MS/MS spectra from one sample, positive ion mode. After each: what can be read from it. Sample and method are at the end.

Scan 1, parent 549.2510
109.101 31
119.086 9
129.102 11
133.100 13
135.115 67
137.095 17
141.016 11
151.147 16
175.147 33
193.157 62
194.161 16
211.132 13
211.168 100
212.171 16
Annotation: Fragments with one fitting formula: 129.102 C6H13N2O+, 119.086 C9H11+, 109.101 C8H13+. Formula: undetermined. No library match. Eluted at 230 s.

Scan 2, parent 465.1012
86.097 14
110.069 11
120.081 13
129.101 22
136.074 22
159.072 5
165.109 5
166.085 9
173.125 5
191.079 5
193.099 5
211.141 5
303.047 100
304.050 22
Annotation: Neutral losses: C6H10O5 to 303.047. Fragments with one fitting formula: 120.081 C8H10N+, 86.097 C5H12N+. Formula: undetermined. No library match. Eluted at 231 s.

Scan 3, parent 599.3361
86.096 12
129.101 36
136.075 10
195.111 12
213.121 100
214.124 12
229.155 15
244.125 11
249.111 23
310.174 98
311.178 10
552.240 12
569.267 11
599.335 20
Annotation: Fragments with one fitting formula: 86.096 C5H12N+. Formula: undetermined. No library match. Eluted at 231 s.

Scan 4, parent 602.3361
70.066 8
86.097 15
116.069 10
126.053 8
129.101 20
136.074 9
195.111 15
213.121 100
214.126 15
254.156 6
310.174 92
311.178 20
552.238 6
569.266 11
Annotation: Fragments with one fitting formula: 116.069 C5H10NO2+, 86.097 C5H12N+. Formula: undetermined. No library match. Eluted at 232 s.

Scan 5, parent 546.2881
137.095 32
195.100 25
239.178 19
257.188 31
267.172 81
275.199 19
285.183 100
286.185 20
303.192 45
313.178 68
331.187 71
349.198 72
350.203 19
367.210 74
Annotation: C26H44NO11+; most likely C26H40O11 as [M+NH4]+. No structure assigned. Eluted at 235 s.

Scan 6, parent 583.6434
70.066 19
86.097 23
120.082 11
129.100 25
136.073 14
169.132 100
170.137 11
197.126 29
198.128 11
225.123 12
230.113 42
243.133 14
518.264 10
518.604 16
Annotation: Fragments with one fitting formula: 120.082 C8H10N+, 86.097 C5H12N+. Commonly read as 86.097 (leucine or isoleucine immonium), though other structures fit. Formula: undetermined. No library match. Eluted at 236 s.

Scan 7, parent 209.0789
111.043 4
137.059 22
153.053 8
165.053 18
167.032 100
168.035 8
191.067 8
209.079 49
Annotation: Ion formula probably C11H13O4+. The call may need more than this one scan. Eluted at 237 s.

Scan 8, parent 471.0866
85.029 5 C4H5O2+
185.040 15 C6H10NaO5+
287.052 36 C13H12NaO6+
288.058 6
308.025 45
309.034 52 C15H10NaO6+
310.036 9
324.998 6
343.008 11
361.020 36 C16H9O10+
362.024 8
379.030 65 C16H11O11+ (loss of C5H9Na)
380.034 13
471.088 100 C21H20NaO11+ (precursor)
Annotation: Likely Kaempferol-3-O-glucoside, O=c1c(OC2OC(CO)C(O)C(O)C2O)c(-c2ccc(O)cc2)oc2cc(O)cc(O)c12 or a close isomer (C21H20O11, [M+Na]+). Class: Flavonoids. Eluted at 241 s.
Chance of each structure for C21H20O11 [M+Na]+: Kaempferol-3-O-glucoside, O=c1c(OC2OC(CO)C(O)C(O)C2O)c(-c2ccc(O)cc2)oc2cc(O)cc(O)c12: 40%; O=c1cc2oc(-c3ccc(O)c(O)c3)c(OC3OC(CO)C(O)C(O)C3O)cc-2c(O)c1: 9%; O=c1c(OCC2OC(O)C(O)C(O)C2O)c(-c2ccc(O)cc2)oc2cc(O)cc(O)c12: 5%; none of these: 46%

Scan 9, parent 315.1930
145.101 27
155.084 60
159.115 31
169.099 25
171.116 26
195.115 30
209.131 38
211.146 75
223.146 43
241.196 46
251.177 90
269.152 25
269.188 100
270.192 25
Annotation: Ion formula probably C20H27O3+. This ion alone may not settle the call. Eluted at 242 s.

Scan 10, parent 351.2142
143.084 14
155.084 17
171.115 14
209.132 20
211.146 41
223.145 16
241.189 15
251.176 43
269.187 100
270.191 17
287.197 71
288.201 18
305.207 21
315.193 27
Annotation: Ion formula probably C20H31O5+. The call may need more than this one scan. Much of the strong signal is not assigned to this ion. Eluted at 243 s.

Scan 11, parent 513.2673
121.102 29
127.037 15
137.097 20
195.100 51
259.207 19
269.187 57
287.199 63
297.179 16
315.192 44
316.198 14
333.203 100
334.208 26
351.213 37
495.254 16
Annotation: Neutral losses: C6H10O5 to 351.213, C6H12O6 to 333.203. Fragments with one fitting formula: 137.097 C9H13O+, 121.102 C9H13+. Formula: undetermined. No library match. Eluted at 245 s.

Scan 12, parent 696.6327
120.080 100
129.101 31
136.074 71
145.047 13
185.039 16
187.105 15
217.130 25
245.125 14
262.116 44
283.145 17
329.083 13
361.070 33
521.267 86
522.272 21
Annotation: Formula: undetermined. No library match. Eluted at 250 s.

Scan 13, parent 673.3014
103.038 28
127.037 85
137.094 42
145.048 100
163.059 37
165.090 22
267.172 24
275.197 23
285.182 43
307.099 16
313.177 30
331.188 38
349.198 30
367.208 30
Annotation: Neutral losses: C12H20O10 to 349.198. Fragments with one fitting formula: 103.038 C4H7O3+. Formula: undetermined. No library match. Eluted at 252 s.

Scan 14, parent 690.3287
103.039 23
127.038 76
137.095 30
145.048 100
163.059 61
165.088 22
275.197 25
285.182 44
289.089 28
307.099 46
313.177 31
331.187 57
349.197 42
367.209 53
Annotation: Fragments with one fitting formula: 103.039 C4H7O3+. Formula: undetermined. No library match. Eluted at 252 s.

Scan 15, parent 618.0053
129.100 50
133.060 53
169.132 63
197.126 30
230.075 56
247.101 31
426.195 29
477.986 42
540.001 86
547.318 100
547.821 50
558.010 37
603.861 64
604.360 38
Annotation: Formula: undetermined. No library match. Eluted at 256 s.

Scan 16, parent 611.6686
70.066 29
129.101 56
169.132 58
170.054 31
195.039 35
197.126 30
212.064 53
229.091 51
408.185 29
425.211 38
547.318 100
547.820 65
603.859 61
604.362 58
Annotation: Fragments with one fitting formula: 70.066 C4H8N+. Commonly read as 70.066 (proline immonium), though other structures fit. Formula: undetermined. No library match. Eluted at 257 s.

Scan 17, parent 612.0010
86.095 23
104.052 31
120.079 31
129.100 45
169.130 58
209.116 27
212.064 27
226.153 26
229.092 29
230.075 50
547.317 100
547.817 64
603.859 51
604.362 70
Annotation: Fragments with one fitting formula: 86.095 C5H12N+. Formula: undetermined. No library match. Eluted at 258 s.

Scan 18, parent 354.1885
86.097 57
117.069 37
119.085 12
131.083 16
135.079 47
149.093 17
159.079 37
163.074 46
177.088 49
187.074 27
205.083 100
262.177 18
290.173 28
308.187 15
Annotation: Neutral losses: CH2O2 + H2O to 290.173. Fragments with one fitting formula: 119.085 C9H11+, 86.097 C5H12N+. Commonly read as 86.097 (leucine or isoleucine immonium), though other structures fit. Formula: undetermined. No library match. Eluted at 259 s.

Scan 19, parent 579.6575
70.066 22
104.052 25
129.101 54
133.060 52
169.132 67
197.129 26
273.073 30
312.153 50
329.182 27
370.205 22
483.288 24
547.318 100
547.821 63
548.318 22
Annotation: Formula: undetermined. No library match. Eluted at 260 s.

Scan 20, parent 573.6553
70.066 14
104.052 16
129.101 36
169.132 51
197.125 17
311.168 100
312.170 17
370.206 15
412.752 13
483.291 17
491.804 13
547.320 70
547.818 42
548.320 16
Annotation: Fragments with one fitting formula: 70.066 C4H8N+. Formula: undetermined. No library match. Eluted at 263 s.

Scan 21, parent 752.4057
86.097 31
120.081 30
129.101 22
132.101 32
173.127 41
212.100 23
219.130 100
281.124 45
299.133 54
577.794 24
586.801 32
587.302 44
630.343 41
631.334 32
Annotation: Fragments with one fitting formula: 120.081 C8H10N+, 86.097 C5H12N+. Commonly read as 120.081 (phenylalanine immonium), 86.097 (leucine or isoleucine immonium), though other structures fit. Formula: undetermined. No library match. Eluted at 266 s.

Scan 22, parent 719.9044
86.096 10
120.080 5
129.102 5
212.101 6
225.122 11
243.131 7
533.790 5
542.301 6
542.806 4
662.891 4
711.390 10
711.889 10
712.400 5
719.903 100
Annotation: Fragments with one fitting formula: 129.102 C6H13N2O+, 120.080 C8H10N+, 86.096 C5H12N+. Commonly read as 120.080 (phenylalanine immonium), 86.096 (leucine or isoleucine immonium), though other structures fit. Formula: undetermined. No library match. Eluted at 267 s.

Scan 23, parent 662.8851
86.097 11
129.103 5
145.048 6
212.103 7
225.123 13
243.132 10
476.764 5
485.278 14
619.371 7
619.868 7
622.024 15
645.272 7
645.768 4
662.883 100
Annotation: Fragments with one fitting formula: 129.103 C6H13N2O+, 86.097 C5H12N+. Commonly read as 86.097 (leucine or isoleucine immonium), though other structures fit. Formula: undetermined. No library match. Eluted at 269 s.

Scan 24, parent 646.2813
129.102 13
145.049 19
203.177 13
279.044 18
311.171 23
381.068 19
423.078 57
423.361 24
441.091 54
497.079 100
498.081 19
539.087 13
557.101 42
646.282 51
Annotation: Formula: undetermined. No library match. Eluted at 272 s.

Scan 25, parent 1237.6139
129.054 7 C6H9O3+
133.049 12 C5H9O4+
141.017 8 C6H5O4+
145.048 10 C6H9O4+
147.064 13 C6H11O4+
163.059 15 C6H11O5+
259.079 7 C11H15O7+
295.100 13 C11H19O9+
405.349 21 C30H45+
423.360 100 C30H47O+
424.363 32
441.370 34 C30H49O2+
442.374 11
599.391 17
Annotation: Tentatively CC1OC(OC2C(OC3C(OC4CCC5(C)C(CCC6(C)C5CC=C5C7CC(C)(C)CC(OC8OCC(O)C(O)C8OC8OC(CO)C(O)C(O)C8O)C7(C)CCC56C)C4(C)CO)OC(C(=O)O)C(O)C3O)OC(CO)C(O)C2O)C(O)C(O)C1O or a related isomer (C59H96O27, [M+H]+). Eluted at 273 s.
Chance of each structure for C59H96O27 [M+H]+: CC1OC(OC2C(OC3C(C(=O)O)OC(OC4CCC5(C)C(CCC6(C)C5CCC57OCC8(CCC(C)(C)CC85)C(O)CC67C)C4(C)C)C(OC4OC(CO)C(OC5OC(CO)C(O)C5O)C(O)C4O)C3O)OC(CO)C(O)C2O)C(O)C(O)C1O: 7%; CC1OC(OC2C(OC3C(O)C(C(=O)O)OC(OC4CCC5(C)C(CCC6(C)C5CCC57OCC8(CCC(C)(C)CC85)C(O)CC67C)C4(C)C)C3OC3OC(CO)C(OC4OCC(O)C(O)C4O)C(O)C3O)OC(CO)C(O)C2O)C(O)C(O)C1O: 6%; CC1OC(OC2C(OC3C(OC4CCC5(C)C(CCC6(C)C5CC=C5C7CC(C)(C)CC(OC8OCC(O)C(O)C8OC8OC(CO)C(O)C(O)C8O)C7(C)CCC56C)C4(C)CO)OC(C(=O)O)C(O)C3O)OC(CO)C(O)C2O)C(O)C(O)C1O: 4%; none of these: 83%

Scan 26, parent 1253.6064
133.049 18 C5H9O4+
141.017 10 C6H5O4+
145.048 18 C6H9O4+
163.058 29
259.080 8 C11H15O7+
295.100 16
321.078 9
405.349 21 C30H45+
423.359 100 C30H47O+
424.364 33
441.370 37 C30H49O2+
442.373 11
599.392 18
600.395 8
Annotation: Tentatively CC1(C)CC(OC2OCC(O)C(O)C2OC2OC(CO)C(O)C(O)C2O)C2(C)CCC3(C)C(=CCC4C5(C)CCC(OC6OC(C(=O)O)C(O)C(O)C6OC6OC(CO)C(O)C(O)C6OC6OC(CO)C(O)C(O)C6O)C(C)(CO)C5CCC43C)C2C1 or a related isomer (C59H96O28, [M+H]+). Eluted at 274 s.

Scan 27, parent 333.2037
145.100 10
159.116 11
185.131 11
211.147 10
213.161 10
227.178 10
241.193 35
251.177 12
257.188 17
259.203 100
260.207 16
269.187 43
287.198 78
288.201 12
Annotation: Neutral losses: CH2O2 to 287.198, CH2O2 + H2O to 269.187, C2H2O3 to 259.203. Fragments with one fitting formula: 145.100 C11H13+. Candidate ion formulas, none certain: C18H30NaO4+ 0.17. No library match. Eluted at 275 s.

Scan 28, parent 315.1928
143.083 20
145.100 17
157.100 20
159.116 31 C12H15+
171.116 16 C13H15+
185.130 23
199.147 23 C15H19+
227.177 19
241.193 98
242.196 18
251.177 57
259.203 26 C16H28NaO+ (loss of C2O2)
269.188 100 C17H26NaO+ (loss of CH2O2)
270.190 20
Annotation: Ion formula probably C18H28NaO3+. This ion alone may not settle the call. Eluted at 275 s.

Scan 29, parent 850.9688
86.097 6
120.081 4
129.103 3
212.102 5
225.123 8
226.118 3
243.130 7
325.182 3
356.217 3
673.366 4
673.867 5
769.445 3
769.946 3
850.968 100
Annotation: Fragments with one fitting formula: 129.103 C6H13N2O+, 120.081 C8H10N+, 86.097 C5H12N+. Commonly read as 120.081 (phenylalanine immonium), 86.097 (leucine or isoleucine immonium), though other structures fit. Formula: undetermined. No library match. Eluted at 277 s.

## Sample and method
Source given for the study: food metagenome
Acquired on: maXis
Preparation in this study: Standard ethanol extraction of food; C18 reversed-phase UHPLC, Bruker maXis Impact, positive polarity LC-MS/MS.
Extract: ethanol
Method: C18 RP-UHPLC, maXis Impact, positive LC-MS/MS
Study: GFOP - Food - Plate13 complex
Repository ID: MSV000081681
